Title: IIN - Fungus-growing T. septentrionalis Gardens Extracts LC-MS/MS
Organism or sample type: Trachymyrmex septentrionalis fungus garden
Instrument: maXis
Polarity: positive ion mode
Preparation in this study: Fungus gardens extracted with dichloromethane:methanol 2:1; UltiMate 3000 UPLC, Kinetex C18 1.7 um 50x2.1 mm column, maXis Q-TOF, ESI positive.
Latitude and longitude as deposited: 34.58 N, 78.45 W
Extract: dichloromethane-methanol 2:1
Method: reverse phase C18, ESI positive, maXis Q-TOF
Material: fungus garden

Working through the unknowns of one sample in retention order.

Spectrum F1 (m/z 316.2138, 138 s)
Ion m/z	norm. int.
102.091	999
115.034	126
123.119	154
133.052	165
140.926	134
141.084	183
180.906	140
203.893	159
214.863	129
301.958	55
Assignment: Best ion formula, uncertain: C16H30NO5+. A better scan would help confirm this. Estimated probability 0.84.
Peak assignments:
102.091 C5H12NO+

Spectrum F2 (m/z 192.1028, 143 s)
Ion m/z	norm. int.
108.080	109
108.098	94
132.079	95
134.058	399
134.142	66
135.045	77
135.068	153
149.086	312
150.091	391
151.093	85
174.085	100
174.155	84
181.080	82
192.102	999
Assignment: Ion formula C11H14NO2+; adduct and structure open. A better scan would help confirm this.

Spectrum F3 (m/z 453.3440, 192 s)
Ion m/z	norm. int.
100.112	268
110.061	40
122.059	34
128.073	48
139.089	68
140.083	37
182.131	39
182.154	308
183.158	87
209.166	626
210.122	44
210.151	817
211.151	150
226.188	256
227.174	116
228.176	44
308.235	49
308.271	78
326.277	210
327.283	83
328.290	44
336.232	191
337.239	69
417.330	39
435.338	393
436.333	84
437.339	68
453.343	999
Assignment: Ion formula C24H45N4O4+; adduct and structure open.

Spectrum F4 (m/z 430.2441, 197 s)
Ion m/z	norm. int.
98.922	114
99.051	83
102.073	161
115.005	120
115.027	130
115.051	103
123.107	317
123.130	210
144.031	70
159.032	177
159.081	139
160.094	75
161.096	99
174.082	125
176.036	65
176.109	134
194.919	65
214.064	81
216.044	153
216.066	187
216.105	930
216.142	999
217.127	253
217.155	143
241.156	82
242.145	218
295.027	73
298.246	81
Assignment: Ion formula C21H36NO8+; adduct and structure open. A better scan would help confirm this. Much of the strong signal is not assigned to this ion.

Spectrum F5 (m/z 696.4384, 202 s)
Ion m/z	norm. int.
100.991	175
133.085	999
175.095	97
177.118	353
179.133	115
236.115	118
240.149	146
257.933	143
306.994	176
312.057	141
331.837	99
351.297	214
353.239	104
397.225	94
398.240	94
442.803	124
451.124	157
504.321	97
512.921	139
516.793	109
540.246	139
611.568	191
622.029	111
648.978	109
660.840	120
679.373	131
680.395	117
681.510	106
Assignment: Tentatively HO-PEG15-OH, OCCOCCOCCOCCOCCOCCOCCOCCOCCOCCOCCOCCOCCOCCOCCO (C30H62O16, [M+NH4]+). Much of the strong signal is not assigned to this ion.

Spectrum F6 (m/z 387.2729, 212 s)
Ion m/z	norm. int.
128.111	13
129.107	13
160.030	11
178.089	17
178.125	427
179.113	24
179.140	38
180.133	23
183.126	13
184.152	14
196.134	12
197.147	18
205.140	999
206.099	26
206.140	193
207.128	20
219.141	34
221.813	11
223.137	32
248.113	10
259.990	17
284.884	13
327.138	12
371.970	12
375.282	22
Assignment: Ion formula C20H36N4NaO2+; adduct and structure open. A better scan would help confirm this. Much of the strong signal is not assigned to this ion.

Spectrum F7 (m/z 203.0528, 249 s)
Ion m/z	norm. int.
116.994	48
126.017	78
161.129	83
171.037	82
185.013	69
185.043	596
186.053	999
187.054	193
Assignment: Ion formula C12H11OS+; adduct and structure open. A better scan would help confirm this. Much of the strong signal is not assigned to this ion.

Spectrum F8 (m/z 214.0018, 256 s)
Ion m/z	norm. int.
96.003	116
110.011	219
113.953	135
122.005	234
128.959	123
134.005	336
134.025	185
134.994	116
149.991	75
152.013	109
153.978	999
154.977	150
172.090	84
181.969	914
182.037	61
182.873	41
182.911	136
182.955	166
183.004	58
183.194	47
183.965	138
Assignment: Likely inorganic or metal-containing ion. A better scan would help confirm this. Estimated probability 0.70.

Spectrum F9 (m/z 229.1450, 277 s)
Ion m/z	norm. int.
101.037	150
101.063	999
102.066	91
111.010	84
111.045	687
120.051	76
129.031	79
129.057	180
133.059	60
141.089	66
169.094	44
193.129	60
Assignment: Ion formula C12H21O4+; adduct and structure open. A better scan would help confirm this. Much of the strong signal is not assigned to this ion.

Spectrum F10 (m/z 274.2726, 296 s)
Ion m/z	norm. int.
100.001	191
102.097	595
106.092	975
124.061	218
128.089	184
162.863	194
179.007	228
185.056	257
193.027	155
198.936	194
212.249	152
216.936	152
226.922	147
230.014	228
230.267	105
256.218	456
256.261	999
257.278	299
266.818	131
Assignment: Ion formula C16H36NO2+; adduct and structure open. A better scan would help confirm this.

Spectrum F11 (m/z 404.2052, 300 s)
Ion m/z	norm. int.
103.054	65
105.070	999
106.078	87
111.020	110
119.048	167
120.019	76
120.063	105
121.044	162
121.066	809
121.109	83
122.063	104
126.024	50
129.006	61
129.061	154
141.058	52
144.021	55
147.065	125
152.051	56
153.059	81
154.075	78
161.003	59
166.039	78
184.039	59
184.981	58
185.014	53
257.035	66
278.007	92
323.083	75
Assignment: Ion formula C22H30NO6+; adduct and structure open. A better scan would help confirm this.

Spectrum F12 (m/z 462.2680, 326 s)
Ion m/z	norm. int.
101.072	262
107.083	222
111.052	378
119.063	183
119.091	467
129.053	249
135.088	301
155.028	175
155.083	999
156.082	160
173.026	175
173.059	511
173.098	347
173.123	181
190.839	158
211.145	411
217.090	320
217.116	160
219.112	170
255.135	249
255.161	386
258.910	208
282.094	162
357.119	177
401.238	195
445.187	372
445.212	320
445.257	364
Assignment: Small ions: 156.082 C11H10N+, 101.072 C4H9N2O+. No confident formula. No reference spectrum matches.

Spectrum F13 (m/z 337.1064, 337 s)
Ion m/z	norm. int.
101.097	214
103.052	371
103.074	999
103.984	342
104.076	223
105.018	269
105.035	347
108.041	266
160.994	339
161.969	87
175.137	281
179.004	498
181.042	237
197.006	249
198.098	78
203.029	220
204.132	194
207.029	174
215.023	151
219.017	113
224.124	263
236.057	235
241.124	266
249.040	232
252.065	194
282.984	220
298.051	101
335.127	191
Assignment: Best ion formula, uncertain: C18H18NaO5+. A better scan would help confirm this.

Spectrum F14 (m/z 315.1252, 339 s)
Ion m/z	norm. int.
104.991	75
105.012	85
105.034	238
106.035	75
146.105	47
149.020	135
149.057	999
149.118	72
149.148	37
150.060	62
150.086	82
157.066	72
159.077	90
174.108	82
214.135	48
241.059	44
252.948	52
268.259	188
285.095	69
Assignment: Best ion formula, uncertain: C18H19O5+. A better scan would help confirm this. Much of the strong signal is not assigned to this ion.

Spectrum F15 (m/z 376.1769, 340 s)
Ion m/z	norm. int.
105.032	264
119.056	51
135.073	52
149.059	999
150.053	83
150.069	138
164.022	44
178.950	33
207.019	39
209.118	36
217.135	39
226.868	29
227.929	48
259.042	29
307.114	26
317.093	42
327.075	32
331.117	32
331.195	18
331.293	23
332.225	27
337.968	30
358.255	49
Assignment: Best ion formula, uncertain: C20H26NO6+. A better scan would help confirm this. Estimated probability 0.76.
Peak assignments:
149.059 C9H9O2+

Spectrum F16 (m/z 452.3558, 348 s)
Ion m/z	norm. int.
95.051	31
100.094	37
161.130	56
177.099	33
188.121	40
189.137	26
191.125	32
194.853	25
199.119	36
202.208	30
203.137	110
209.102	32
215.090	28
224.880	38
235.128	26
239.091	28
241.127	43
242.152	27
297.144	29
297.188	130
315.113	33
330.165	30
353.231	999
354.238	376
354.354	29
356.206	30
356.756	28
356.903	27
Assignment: Best ion formula, uncertain: C30H46NO2+. A better scan would help confirm this. Much of the strong signal is not assigned to this ion.

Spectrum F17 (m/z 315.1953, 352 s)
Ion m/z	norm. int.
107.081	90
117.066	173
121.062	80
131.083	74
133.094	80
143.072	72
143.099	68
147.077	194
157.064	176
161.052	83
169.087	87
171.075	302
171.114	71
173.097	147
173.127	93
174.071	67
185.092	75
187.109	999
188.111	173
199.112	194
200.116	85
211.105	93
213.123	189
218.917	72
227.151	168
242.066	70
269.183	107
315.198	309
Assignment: Ion formula C20H27O3+; adduct and structure open. Much of the strong signal is not assigned to this ion.

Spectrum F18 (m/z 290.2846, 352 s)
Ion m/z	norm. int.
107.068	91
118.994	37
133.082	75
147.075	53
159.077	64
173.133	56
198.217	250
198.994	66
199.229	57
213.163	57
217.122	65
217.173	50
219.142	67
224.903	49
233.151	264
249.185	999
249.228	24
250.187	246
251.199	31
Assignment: Best ion formula, uncertain: C20H36N+. Much of the strong signal is not assigned to this ion.

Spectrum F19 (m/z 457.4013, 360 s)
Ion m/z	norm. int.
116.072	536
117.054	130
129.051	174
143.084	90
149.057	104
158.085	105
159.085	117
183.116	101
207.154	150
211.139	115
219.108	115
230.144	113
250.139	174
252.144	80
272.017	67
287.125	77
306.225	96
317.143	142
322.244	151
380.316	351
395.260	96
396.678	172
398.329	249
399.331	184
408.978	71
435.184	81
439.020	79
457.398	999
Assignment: Mass differences fit C3H9N to 398.329. Small ions: 117.054 C5H9O3+, 116.072 C5H10NO2+. Candidate ion formulas, none certain: C26H53N2O4+ 0.13. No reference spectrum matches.
